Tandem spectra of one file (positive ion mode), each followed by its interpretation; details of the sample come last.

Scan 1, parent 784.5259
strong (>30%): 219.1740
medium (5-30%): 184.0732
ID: Tentatively Irganox 3114, CC(C)(C)c1cc(Cn2c(=O)n(Cc3cc(C(C)(C)C)c(O)c(C(C)(C)C)c3)c(=O)n(Cc3cc(C(C)(C)C)c(O)c(C(C)(C)C)c3)c2=O)cc(C(C)(C)C)c1O (C48H69N3O6, [M+H]+). Likely class: Benzene and substituted derivatives. Elutes at 5.7 min.
Structure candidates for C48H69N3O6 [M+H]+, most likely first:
Irganox 3114, CC(C)(C)c1cc(Cn2c(=O)n(Cc3cc(C(C)(C)C)c(O)c(C(C)(C)C)c3)c(=O)n(Cc3cc(C(C)(C)C)c(O)c(C(C)(C)C)c3)c2=O)cc(C(C)(C)C)c1O 60%
CC(C)(C)c1cc(Cn2c(=O)n(Cc3cc(C(C)(C)C)c(O)c(C(C)(C)C)c3)c(=O)n(Cc3ccc(C(C)(C)C)c(O)c3C(C)(C)C)c2=O)cc(C(C)(C)C)c1O 3%
something else 37%
Fragment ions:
219.1740 C15H23O+
184.0732 C9H12O4+•

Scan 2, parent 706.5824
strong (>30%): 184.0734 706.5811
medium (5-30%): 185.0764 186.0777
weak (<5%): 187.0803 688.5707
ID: Formula candidates: C38H81N3O6P+, score 0.39. Elutes at 5.7 min.

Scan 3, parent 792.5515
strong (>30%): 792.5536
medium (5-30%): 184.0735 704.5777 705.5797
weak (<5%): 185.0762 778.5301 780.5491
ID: Ion formula C45H79NO8P+; adduct and structure open. Likely class: Glycerophospholipids. Elutes at 5.8 min.
Fragment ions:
792.5536 C45H79NO8P+ (precursor)
184.0735 C5H15NO4P+

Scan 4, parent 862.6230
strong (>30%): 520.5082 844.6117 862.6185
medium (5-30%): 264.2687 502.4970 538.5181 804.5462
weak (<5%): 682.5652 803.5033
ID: Tentatively the lipid Hex2Cer 34:1;O2 (C46H87NO13, [M+H]+). Elutes at 5.9 min.
Fragment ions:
862.6185 C46H88NO13+ (precursor)
844.6117 C46H86NO12+
804.5462 C42H78NO13+
682.5652 C40H76NO7+
538.5181 C34H68NO3+
520.5082 C34H66NO2+
502.4970 C34H64NO+
264.2687 C18H34N+

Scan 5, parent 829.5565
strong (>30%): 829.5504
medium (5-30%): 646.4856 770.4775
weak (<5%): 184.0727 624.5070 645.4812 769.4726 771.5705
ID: Tentatively the lipid PC 38:6 (C46H80NO8P, [M+Na]+). What was isolated is the M+1 isotope of that ion. Elutes at 6.0 min.

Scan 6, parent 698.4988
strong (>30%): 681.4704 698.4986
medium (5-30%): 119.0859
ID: Best ion formula, uncertain: C42H68NO7+. Elutes at 6.1 min.
Structure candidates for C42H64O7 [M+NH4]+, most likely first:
CCCCCCCCCCCCCCCCCC(=O)OCC(O)C1OC(c2ccc(C)c(C)c2)OC2COC(c3ccc(C)c(C)c3)OC21 14%
something else 86%
Fragment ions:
698.4986 C42H68NO7+ (precursor)
681.4704 C42H65O7+
119.0859 C9H11+

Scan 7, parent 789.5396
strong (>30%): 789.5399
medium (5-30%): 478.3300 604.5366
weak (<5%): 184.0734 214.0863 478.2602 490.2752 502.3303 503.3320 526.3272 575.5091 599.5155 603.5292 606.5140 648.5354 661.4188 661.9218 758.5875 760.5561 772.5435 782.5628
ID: Best ion formula, uncertain: C46H78O8P+. This ion alone may not settle the call. Elutes at 6.1 min.
Fragment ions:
789.5399 C46H78O8P+ (precursor)
661.4188 C38H62O7P+
184.0734 C9H12O4+•

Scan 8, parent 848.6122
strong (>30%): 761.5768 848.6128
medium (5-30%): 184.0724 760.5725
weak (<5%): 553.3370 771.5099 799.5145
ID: Best ion formula, uncertain: C49H87NO8P+. A better scan would help confirm this. Elutes at 6.2 min.

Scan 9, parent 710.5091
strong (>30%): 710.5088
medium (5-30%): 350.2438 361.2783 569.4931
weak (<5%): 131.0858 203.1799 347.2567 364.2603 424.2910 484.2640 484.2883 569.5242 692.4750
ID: Best ion formula, uncertain: C40H73NO7P+. Elutes at 6.3 min.
Fragment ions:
710.5088 C40H73NO7P+ (precursor)
569.4931 C38H65O3+
364.2603 C18H39NO4P+
361.2783 C26H35N+•
350.2438 C17H37NO4P+
347.2567 C22H35O3+
203.1799 C15H23+
131.0858 C10H11+

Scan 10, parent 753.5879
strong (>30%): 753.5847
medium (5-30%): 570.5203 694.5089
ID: Best ion formula, uncertain: C41H83N2NaO6P+. A better scan would help confirm this. Elutes at 6.5 min.

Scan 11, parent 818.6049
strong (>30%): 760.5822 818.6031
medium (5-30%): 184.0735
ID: Tentatively the lipid PC O-40:7 (C48H84NO7P, [M+H]+). Elutes at 6.6 min.
Fragment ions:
818.6031 C48H85NO7P+ (precursor)
760.5822 C46H81O6P+•
184.0735 C5H15NO4P+

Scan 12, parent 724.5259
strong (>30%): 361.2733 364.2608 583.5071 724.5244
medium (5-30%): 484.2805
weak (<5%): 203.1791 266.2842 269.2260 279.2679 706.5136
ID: Tentatively the lipid PE O-36:5 (C41H74NO7P, [M+H]+). Elutes at 6.6 min.
Fragment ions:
724.5244 C41H75NO7P+ (precursor)
706.5136 C41H73NO6P+
583.5071 C39H67O3+
484.2805 C25H43NO6P+
361.2733 C23H37O3+
279.2679 C19H35O+
269.2260 C20H29+
266.2842 C18H36N+
203.1791 C15H23+

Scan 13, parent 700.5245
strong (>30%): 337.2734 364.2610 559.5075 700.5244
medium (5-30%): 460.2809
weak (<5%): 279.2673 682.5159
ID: Tentatively the lipid PE O-34:3 (C39H74NO7P, [M+H]+). Elutes at 6.7 min.
Fragment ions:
700.5244 C39H75NO7P+ (precursor)
682.5159 C39H73NO6P+
559.5075 C37H67O3+
460.2809 C23H43NO6P+
337.2734 C21H37O3+
279.2673 C19H35O+

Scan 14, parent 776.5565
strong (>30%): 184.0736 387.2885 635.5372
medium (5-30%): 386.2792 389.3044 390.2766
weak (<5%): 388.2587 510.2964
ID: Ion formula C45H79NO7P+; adduct and structure open. Likely class: Glycerophospholipids. Elutes at 6.7 min.
Fragment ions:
510.2964 C27H45NO6P+
389.3044 C25H41O3+
388.2587 C20H39NO4P+
387.2885 C25H39O3+
386.2792 C21H41NO3P+
184.0736 C5H15NO4P+

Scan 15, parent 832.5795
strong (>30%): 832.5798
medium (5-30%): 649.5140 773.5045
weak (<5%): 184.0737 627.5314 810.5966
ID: Ion C46H84NNaO8P+, likely [M+Na]+ of C46H84NO8P; structure open. Likely class: Glycerophospholipids. Elutes at 6.8 min.
Fragment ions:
832.5798 C46H84NNaO8P+ (precursor)
773.5045 C43H75NaO8P+

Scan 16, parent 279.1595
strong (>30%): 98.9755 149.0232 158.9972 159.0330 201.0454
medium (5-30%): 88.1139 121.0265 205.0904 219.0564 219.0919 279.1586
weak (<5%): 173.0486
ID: Probably not a sample metabolite as such: calcium adduct ion, CaC10H27N2O4+. Elutes at 6.9 min.

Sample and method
Organism or sample type: Homo sapiens
Sample: method: reversed-phase LC-MS, positive mode, QTOF; treatment: peak exercise; material: plasma; clinical group: scleroderma with PAH
Data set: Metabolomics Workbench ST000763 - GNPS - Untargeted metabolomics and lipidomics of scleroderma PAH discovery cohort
